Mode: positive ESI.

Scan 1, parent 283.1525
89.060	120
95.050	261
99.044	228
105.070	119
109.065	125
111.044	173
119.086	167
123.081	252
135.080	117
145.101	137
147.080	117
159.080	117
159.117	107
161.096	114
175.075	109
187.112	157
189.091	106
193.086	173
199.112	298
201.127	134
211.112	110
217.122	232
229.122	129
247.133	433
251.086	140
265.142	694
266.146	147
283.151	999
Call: Neutral losses: H2O to 265.142, 2 H2O to 247.133, 3 H2O to 229.122. Ranked ion formulas (unconfirmed): C15H23O5+ (score 0.90, explains 91%). If C15H23O5+: fragment formulas: 265.142 C15H21O4+, 247.133 C15H19O3+, 229.122 C15H17O2+, 217.122 C14H17O2+, 211.112 C15H15O+, 201.127 C14H17O+, 199.112 C14H15O+, 193.086 C11H13O3+, 189.091 C12H13O2+, 187.112 C13H15O+, 161.096 C11H13O+, 159.117 C12H15+, 147.080 C10H11O+, 145.101 C11H13+, 135.080 C9H11O+, 119.086 C9H11+, 111.044 C6H7O2+, 109.065 C7H9O+, 105.070 C8H9+, 99.044 C5H7O2+, 95.050 C6H7O+, 89.060 C4H9O2+. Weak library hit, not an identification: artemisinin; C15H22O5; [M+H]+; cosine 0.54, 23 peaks. Eluted at 2.1 min.

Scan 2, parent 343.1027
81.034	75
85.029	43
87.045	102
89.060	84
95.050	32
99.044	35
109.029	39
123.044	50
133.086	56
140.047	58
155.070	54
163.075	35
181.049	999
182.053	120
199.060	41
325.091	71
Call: [M+H-H2O]+ of C15H20O10; a weak lead is COc1cc(C(=O)OCC2OC(O)C(O)C(O)C2O)cc(OC)c1O or something close to it. Eluted at 2.2 min.
Candidates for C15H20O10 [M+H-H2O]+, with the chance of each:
COc1cc(C(=O)OCC2OC(O)C(O)C(O)C2O)cc(OC)c1O 0.38
Benzoic acid + 1O, 2MeO, O-Hex, COc1cc(C(=O)OC2OC(CO)C(O)C(O)C2O)cc(OC)c1O 0.09
not listed 0.53
Peak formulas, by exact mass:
m/z 81.034 C5H5O+
m/z 85.029 C4H5O2+
m/z 87.045 C4H7O2+
m/z 89.060 C4H9O2+
m/z 123.044 C7H7O2+
m/z 133.086 C6H13O3+
m/z 155.070 C8H11O3+
m/z 181.049 C9H9O4+
m/z 199.060 C9H11O5+
m/z 325.091 C15H17O8+ (loss of H2O)

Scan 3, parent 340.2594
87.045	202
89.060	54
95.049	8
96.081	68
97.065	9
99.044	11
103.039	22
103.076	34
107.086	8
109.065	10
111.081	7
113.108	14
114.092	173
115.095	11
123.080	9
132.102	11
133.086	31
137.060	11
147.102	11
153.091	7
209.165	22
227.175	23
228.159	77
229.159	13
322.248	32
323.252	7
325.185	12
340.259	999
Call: C18H34N3O3+; most likely C18H33N3O3 as [M+H]+. No structure assigned. Eluted at 2.2 min.
Candidates, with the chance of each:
O=C1CCCCCNC(=O)CCCCCNC(=O)CCCCCN1 as [M+H]+ 0.37
6-[6-(6-aminohexanoylamino)hexanoylamino]hexanoic acid, NCCCCCC(=O)NCCCCCC(=O)NCCCCCC(=O)O as [M+H-H2O]+ 0.08
not listed 0.55
Peak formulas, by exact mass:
m/z 87.045 C4H7O2+
m/z 95.049 C6H7O+
m/z 96.081 C6H10N+
m/z 97.065 C6H9O+
m/z 99.044 C5H7O2+
m/z 103.039 C4H7O3+
m/z 103.076 C5H11O2+
m/z 109.065 C7H9O+
m/z 113.108 C6H13N2+
m/z 114.092 C6H12NO+
m/z 132.102 C6H14NO2+
m/z 137.060 C8H9O2+
m/z 147.102 C7H15O3+
m/z 209.165 C12H21N2O+
m/z 227.175 C12H23N2O2+
m/z 228.159 C12H22NO3+
m/z 229.159 C16H21O+
m/z 322.248 C18H32N3O2+ (loss of H2O)
m/z 340.259 precursor

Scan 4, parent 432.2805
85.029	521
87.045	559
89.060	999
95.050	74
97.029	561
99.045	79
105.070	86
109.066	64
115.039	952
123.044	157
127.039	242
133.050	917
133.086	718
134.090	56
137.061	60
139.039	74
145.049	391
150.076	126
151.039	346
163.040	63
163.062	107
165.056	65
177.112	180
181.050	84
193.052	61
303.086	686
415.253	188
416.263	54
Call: Tentatively Nonaethylene glycol, OCCOCCOCCOCCOCCOCCOCCOCCOCCO (C18H38O10, [M+NH4]+). Likely class: Organooxygen compounds. Eluted at 2.2 min.
Candidates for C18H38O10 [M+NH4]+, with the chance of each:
Nonaethylene glycol, OCCOCCOCCOCCOCCOCCOCCOCCOCCO 0.68
not listed 0.32
Peak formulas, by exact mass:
m/z 85.029 C4H5O2+
m/z 87.045 C4H7O2+
m/z 89.060 C4H9O2+
m/z 95.050 C6H7O+
m/z 97.029 C5H5O2+
m/z 99.045 C5H7O2+
m/z 105.070 C8H9+
m/z 115.039 C5H7O3+
m/z 123.044 C7H7O2+
m/z 127.039 C6H7O3+
m/z 133.050 C5H9O4+
m/z 133.086 C6H13O3+
m/z 139.039 C7H7O3+
m/z 145.049 C6H9O4+
m/z 150.076 C5H12NO4+
m/z 151.039 C8H7O3+
m/z 177.112 C8H17O4+
m/z 181.050 C9H9O4+
m/z 415.253 C18H39O10+ (loss of NH3)

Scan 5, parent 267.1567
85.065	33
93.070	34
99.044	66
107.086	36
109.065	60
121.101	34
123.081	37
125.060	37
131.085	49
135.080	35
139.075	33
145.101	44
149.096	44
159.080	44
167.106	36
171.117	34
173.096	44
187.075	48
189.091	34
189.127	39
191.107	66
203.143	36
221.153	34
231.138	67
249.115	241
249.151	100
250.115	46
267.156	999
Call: Tentative composition C13H24NaO4+. The call may need more than this one scan. Eluted at 2.3 min.
Candidates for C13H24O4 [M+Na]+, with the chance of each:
Brassylic acid, O=C(O)CCCCCCCCCCCC(=O)O 0.23
CC(C)C(O)C1(C)CCC(C(=O)O)C(C)(C)O1 0.03
not listed 0.74
Peak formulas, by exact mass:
m/z 85.065 C5H9O+
m/z 93.070 C7H9+
m/z 99.044 C5H7O2+
m/z 107.086 C8H11+
m/z 109.065 C7H9O+
m/z 121.101 C9H13+
m/z 125.060 C7H9O2+
m/z 131.085 C10H11+
m/z 135.080 C9H11O+
m/z 139.075 C8H11O2+
m/z 145.101 C11H13+
m/z 149.096 C10H13O+
m/z 167.106 C10H15O2+
m/z 171.117 C13H15+ (loss of H9NaO4)
m/z 189.127 C13H17O+ (loss of H7NaO3)
m/z 267.156 precursor

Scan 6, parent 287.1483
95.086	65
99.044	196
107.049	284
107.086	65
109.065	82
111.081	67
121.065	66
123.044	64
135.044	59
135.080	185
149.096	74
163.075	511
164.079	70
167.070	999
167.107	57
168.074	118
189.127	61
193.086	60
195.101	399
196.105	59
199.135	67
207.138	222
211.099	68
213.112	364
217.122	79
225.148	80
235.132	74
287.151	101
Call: C14H23O6+; most likely C14H22O6 as [M+H]+. No structure assigned. Eluted at 2.3 min.
Candidates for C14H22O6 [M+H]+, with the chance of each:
COc1cc(CCCO)cc(OC)c1OC(CO)CO 0.14
not listed 0.86
Peak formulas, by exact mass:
m/z 95.086 C7H11+
m/z 99.044 C5H7O2+
m/z 107.049 C7H7O+
m/z 107.086 C8H11+
m/z 109.065 C7H9O+
m/z 111.081 C7H11O+
m/z 121.065 C8H9O+
m/z 123.044 C7H7O2+
m/z 135.044 C8H7O2+
m/z 135.080 C9H11O+
m/z 149.096 C10H13O+
m/z 167.070 C9H11O3+
m/z 167.107 C10H15O2+
m/z 189.127 C13H17O+ (loss of CH6O5)
m/z 193.086 C11H13O3+ (loss of C3H10O3)
m/z 195.101 C11H15O3+ (loss of C3H8O3)
m/z 207.138 C13H19O2+ (loss of CH4O4)
m/z 213.112 C11H17O4+ (loss of C3H6O2)
m/z 225.148 C13H21O3+ (loss of CH2O3)
m/z 287.151 precursor

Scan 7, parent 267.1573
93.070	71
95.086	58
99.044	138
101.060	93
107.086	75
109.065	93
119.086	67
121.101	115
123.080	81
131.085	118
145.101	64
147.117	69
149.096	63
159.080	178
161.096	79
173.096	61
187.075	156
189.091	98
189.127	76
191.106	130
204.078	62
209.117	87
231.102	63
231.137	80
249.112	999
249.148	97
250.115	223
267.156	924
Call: By mass alone: 149.096 C10H13O+, 147.117 C11H15+, 145.101 C11H13+, 131.085 C10H11+, 121.101 C9H13+, 119.086 C9H11+, 109.065 C7H9O+, 101.060 C5H9O2+, 99.044 C5H7O2+, 95.086 C7H11+. No confident formula. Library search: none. Eluted at 2.4 min.

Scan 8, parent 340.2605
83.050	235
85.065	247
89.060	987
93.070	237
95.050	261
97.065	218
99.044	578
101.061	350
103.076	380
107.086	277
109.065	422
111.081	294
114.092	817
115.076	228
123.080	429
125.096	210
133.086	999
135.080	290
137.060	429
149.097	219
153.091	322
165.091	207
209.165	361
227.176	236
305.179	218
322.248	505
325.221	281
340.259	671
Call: Tentative composition C18H34N3O3+. A better scan would help confirm this. Eluted at 2.4 min.
Candidates, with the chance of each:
O=C1CCCCCNC(=O)CCCCCNC(=O)CCCCCN1 as [M+H]+ 0.33
6-[6-(6-aminohexanoylamino)hexanoylamino]hexanoic acid, NCCCCCC(=O)NCCCCCC(=O)NCCCCCC(=O)O as [M+H-H2O]+ 0.03
not listed 0.64
Peak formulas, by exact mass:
m/z 83.050 C5H7O+
m/z 85.065 C5H9O+
m/z 93.070 C7H9+
m/z 95.050 C6H7O+
m/z 97.065 C6H9O+
m/z 99.044 C5H7O2+
m/z 103.076 C5H11O2+
m/z 107.086 C8H11+
m/z 109.065 C7H9O+
m/z 111.081 C7H11O+
m/z 114.092 C6H12NO+
m/z 115.076 C6H11O2+
m/z 125.096 C8H13O+
m/z 135.080 C9H11O+
m/z 137.060 C8H9O2+
m/z 149.097 C10H13O+
m/z 153.091 C9H13O2+
m/z 165.091 C10H13O2+
m/z 209.165 C12H21N2O+
m/z 227.176 C12H23N2O2+
m/z 322.248 C18H32N3O2+ (loss of H2O)
m/z 340.259 precursor

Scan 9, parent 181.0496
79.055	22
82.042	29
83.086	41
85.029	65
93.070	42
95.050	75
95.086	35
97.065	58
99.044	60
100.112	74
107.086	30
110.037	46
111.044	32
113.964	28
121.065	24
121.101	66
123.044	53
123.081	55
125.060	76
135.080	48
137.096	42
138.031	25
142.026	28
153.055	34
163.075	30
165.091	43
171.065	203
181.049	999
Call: Ion formula C9H9O4+; adduct and structure open. Eluted at 2.5 min.

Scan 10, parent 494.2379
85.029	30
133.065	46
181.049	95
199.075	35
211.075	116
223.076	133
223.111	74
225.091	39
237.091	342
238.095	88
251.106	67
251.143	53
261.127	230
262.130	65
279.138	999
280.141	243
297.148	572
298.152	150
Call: Ion formula C25H36NO9+; adduct and structure open. Eluted at 2.5 min.
Peak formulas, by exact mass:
m/z 133.065 C9H9O+
m/z 181.049 C9H9O4+
m/z 211.075 C14H11O2+
m/z 223.076 C15H11O2+
m/z 223.111 C16H15O+
m/z 237.091 C16H13O2+
m/z 251.106 C17H15O2+
m/z 251.143 C18H19O+
m/z 261.127 C19H17O+
m/z 297.148 C19H21O3+

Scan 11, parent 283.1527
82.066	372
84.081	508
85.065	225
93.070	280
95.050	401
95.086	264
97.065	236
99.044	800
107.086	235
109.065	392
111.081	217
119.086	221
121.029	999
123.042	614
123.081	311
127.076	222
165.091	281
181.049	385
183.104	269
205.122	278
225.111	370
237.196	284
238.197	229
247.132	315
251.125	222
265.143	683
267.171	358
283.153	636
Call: Neutral losses: H2O to 265.143, 2 H2O to 247.132. By mass alone: 127.076 C7H11O2+, 119.086 C9H11+, 111.081 C7H11O+, 109.065 C7H9O+, 107.086 C8H11+, 99.044 C5H7O2+, 97.065 C6H9O+, 95.086 C7H11+, 95.050 C6H7O+, 93.070 C7H9+, 85.065 C5H9O+, 84.081 C5H10N+, 82.066 C5H8N+. Often a marker: 84.081 (lysine or pipecolate immonium); isomers are possible. No confident formula. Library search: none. Eluted at 2.5 min.

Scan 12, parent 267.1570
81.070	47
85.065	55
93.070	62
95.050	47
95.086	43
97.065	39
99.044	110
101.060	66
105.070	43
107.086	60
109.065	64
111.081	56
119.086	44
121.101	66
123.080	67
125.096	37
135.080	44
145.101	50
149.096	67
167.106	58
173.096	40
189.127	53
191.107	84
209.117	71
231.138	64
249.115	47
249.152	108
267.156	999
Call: C13H24NaO4+; most likely C13H24O4 as [M+Na]+. No structure assigned. Another ion of the same compound would help confirm this. Eluted at 2.6 min.
Peak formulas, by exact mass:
m/z 81.070 C6H9+
m/z 85.065 C5H9O+
m/z 93.070 C7H9+
m/z 95.050 C6H7O+
m/z 95.086 C7H11+
m/z 97.065 C6H9O+
m/z 99.044 C5H7O2+
m/z 101.060 C5H9O2+
m/z 105.070 C8H9+
m/z 107.086 C8H11+
m/z 109.065 C7H9O+
m/z 111.081 C7H11O+
m/z 119.086 C9H11+
m/z 121.101 C9H13+
m/z 125.096 C8H13O+
m/z 135.080 C9H11O+
m/z 145.101 C11H13+
m/z 149.096 C10H13O+
m/z 167.106 C10H15O2+
m/z 189.127 C13H17O+ (loss of H7NaO3)
m/z 267.156 precursor

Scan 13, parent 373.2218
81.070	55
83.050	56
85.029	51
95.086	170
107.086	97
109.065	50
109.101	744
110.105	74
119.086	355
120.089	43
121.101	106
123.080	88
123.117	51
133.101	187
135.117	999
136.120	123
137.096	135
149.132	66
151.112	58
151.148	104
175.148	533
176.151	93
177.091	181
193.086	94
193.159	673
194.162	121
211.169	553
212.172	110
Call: C19H33O7+; most likely C19H32O7 as [M+H]+. No structure assigned. Likely class: Fatty Acyls. Eluted at 2.7 min.
Candidates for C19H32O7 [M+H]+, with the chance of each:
CC1=CC(=O)CC(C)(C)C1CCC(C)OC1OC(CO)C(O)C(O)C1O 0.12
not listed 0.88
Peak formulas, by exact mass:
m/z 81.070 C6H9+
m/z 83.050 C5H7O+
m/z 85.029 C4H5O2+
m/z 95.086 C7H11+
m/z 107.086 C8H11+
m/z 109.065 C7H9O+
m/z 109.101 C8H13+
m/z 119.086 C9H11+
m/z 121.101 C9H13+
m/z 123.117 C9H15+
m/z 133.101 C10H13+
m/z 135.117 C10H15+
m/z 137.096 C9H13O+
m/z 149.132 C11H17+
m/z 151.112 C10H15O+
m/z 151.148 C11H19+
m/z 175.148 C13H19+
m/z 177.091 C11H13O2+
m/z 193.086 C11H13O3+
m/z 193.159 C13H21O+
m/z 211.169 C13H23O2+

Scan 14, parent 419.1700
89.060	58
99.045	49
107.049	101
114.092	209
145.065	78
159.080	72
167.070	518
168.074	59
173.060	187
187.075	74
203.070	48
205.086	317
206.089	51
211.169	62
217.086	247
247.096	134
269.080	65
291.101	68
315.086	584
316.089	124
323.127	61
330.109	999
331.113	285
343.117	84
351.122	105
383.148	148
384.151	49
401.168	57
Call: Likely syringaresinol, COc1cc(C2OCC3C(c4cc(OC)c(O)c(OC)c4)OCC23)cc(OC)c1O or a close isomer (C22H26O8, [M+H]+). Eluted at 2.8 min.
Candidates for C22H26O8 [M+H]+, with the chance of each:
syringaresinol, COc1cc(C2OCC3C(c4cc(OC)c(O)c(OC)c4)OCC23)cc(OC)c1O 0.43
not listed 0.57
Peak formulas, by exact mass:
m/z 89.060 C4H9O2+
m/z 99.045 C5H7O2+
m/z 107.049 C7H7O+
m/z 145.065 C10H9O+
m/z 159.080 C11H11O+
m/z 167.070 C9H11O3+
m/z 173.060 C11H9O2+
m/z 187.075 C12H11O2+
m/z 203.070 C12H11O3+
m/z 205.086 C12H13O3+
m/z 217.086 C13H13O3+
m/z 247.096 C14H15O4+
m/z 269.080 C16H13O4+
m/z 291.101 C19H15O3+
m/z 315.086 C17H15O6+
m/z 323.127 C20H19O4+ (loss of C2H8O4)
m/z 330.109 C18H18O6+•
m/z 343.117 C19H19O6+ (loss of C3H8O2)
m/z 351.122 C21H19O5+ (loss of CH8O3)
m/z 383.148 C22H23O6+ (loss of 2 H2O)

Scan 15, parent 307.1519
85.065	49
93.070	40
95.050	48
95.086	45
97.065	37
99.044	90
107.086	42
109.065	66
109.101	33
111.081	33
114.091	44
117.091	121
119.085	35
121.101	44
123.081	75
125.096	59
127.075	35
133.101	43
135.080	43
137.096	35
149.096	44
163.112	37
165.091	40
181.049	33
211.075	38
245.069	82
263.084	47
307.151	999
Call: C15H24NaO5+; most likely C15H24O5 as [M+Na]+. No structure assigned. Eluted at 2.8 min.
Peak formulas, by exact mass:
m/z 85.065 C5H9O+
m/z 93.070 C7H9+
m/z 95.050 C6H7O+
m/z 95.086 C7H11+
m/z 97.065 C6H9O+
m/z 99.044 C5H7O2+
m/z 107.086 C8H11+
m/z 109.065 C7H9O+
m/z 109.101 C8H13+
m/z 111.081 C7H11O+
m/z 117.091 C6H13O2+
m/z 119.085 C9H11+
m/z 121.101 C9H13+
m/z 125.096 C8H13O+
m/z 127.075 C7H11O2+
m/z 133.101 C10H13+
m/z 135.080 C9H11O+
m/z 137.096 C9H13O+
m/z 149.096 C10H13O+
m/z 163.112 C11H15O+
m/z 165.091 C10H13O2+
m/z 181.049 C9H9O4+
m/z 307.151 precursor

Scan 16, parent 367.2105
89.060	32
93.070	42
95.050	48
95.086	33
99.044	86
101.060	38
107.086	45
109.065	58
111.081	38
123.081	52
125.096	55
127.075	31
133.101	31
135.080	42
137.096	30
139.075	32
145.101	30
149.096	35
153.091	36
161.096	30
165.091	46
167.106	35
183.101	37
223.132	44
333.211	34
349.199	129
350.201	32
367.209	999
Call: Tentative composition C18H32NaO6+. Eluted at 2.8 min.
Peak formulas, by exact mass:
m/z 89.060 C4H9O2+
m/z 93.070 C7H9+
m/z 95.050 C6H7O+
m/z 95.086 C7H11+
m/z 99.044 C5H7O2+
m/z 101.060 C5H9O2+
m/z 107.086 C8H11+
m/z 109.065 C7H9O+
m/z 111.081 C7H11O+
m/z 125.096 C8H13O+
m/z 127.075 C7H11O2+
m/z 133.101 C10H13+
m/z 135.080 C9H11O+
m/z 137.096 C9H13O+
m/z 139.075 C8H11O2+
m/z 145.101 C11H13+
m/z 149.096 C10H13O+
m/z 153.091 C9H13O2+
m/z 161.096 C11H13O+
m/z 165.091 C10H13O2+
m/z 167.106 C10H15O2+
m/z 183.101 C10H15O3+
m/z 223.132 C13H19O3+
m/z 349.199 C18H30NaO5+ (loss of H2O)
m/z 367.209 precursor

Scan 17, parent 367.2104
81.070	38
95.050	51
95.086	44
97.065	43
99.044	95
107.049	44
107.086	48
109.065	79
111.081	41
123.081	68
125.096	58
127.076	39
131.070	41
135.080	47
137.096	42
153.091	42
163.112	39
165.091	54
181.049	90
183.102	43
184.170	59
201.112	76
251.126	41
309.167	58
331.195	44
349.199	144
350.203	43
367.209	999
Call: Tentative composition C18H32NaO6+. Eluted at 2.9 min.
Peak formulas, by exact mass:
m/z 81.070 C6H9+
m/z 95.050 C6H7O+
m/z 95.086 C7H11+
m/z 97.065 C6H9O+
m/z 99.044 C5H7O2+
m/z 107.049 C7H7O+
m/z 107.086 C8H11+
m/z 109.065 C7H9O+
m/z 111.081 C7H11O+
m/z 125.096 C8H13O+
m/z 127.076 C7H11O2+
m/z 131.070 C6H11O3+
m/z 135.080 C9H11O+
m/z 137.096 C9H13O+
m/z 153.091 C9H13O2+
m/z 163.112 C11H15O+
m/z 165.091 C10H13O2+
m/z 181.049 C9H9O4+
m/z 183.102 C10H15O3+
m/z 201.112 C10H17O4+
m/z 251.126 C12H20NaO4+
m/z 309.167 C15H26NaO5+ (loss of C3H6O)
m/z 349.199 C18H30NaO5+ (loss of H2O)
m/z 367.209 precursor

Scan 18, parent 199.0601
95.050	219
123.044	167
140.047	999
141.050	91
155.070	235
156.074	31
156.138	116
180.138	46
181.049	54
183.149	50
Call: Tentatively Syringic acid, COc1cc(C(=O)O)cc(OC)c1O (C9H10O5, [M+H]+). Likely class: Benzene and substituted derivatives. Eluted at 2.9 min.
Candidates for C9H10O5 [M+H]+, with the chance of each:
Syringic acid, COc1cc(C(=O)O)cc(OC)c1O 0.70
not listed 0.30
Peak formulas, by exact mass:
m/z 95.050 C6H7O+
m/z 123.044 C7H7O2+ (loss of C2H4O3)
m/z 140.047 C7H8O3+•
m/z 155.070 C8H11O3+ (loss of CO2)
m/z 181.049 C9H9O4+ (loss of H2O)

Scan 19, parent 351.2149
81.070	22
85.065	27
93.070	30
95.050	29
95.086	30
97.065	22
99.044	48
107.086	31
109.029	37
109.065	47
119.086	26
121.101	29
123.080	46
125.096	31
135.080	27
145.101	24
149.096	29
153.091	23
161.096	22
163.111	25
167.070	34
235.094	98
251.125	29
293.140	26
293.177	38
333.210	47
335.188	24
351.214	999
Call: Tentative composition C18H32NaO5+. Eluted at 3.0 min.
Peak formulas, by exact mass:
m/z 81.070 C6H9+
m/z 85.065 C5H9O+
m/z 93.070 C7H9+
m/z 95.050 C6H7O+
m/z 95.086 C7H11+
m/z 97.065 C6H9O+
m/z 99.044 C5H7O2+
m/z 107.086 C8H11+
m/z 109.029 C6H5O2+
m/z 109.065 C7H9O+
m/z 119.086 C9H11+
m/z 121.101 C9H13+
m/z 125.096 C8H13O+
m/z 135.080 C9H11O+
m/z 145.101 C11H13+
m/z 149.096 C10H13O+
m/z 153.091 C9H13O2+
m/z 161.096 C11H13O+
m/z 163.111 C11H15O+
m/z 167.070 C9H11O3+
m/z 235.094 C11H16NaO4+
m/z 251.125 C12H20NaO4+
m/z 351.214 precursor

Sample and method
Listed for the study as a whole: Homo sapiens, environmental samples
Mass spectrometer: Orbitrap (Q-Exactive)
Study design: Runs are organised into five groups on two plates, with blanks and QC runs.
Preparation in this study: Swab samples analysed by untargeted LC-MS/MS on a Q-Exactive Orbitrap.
Sample: material: swab
Accession: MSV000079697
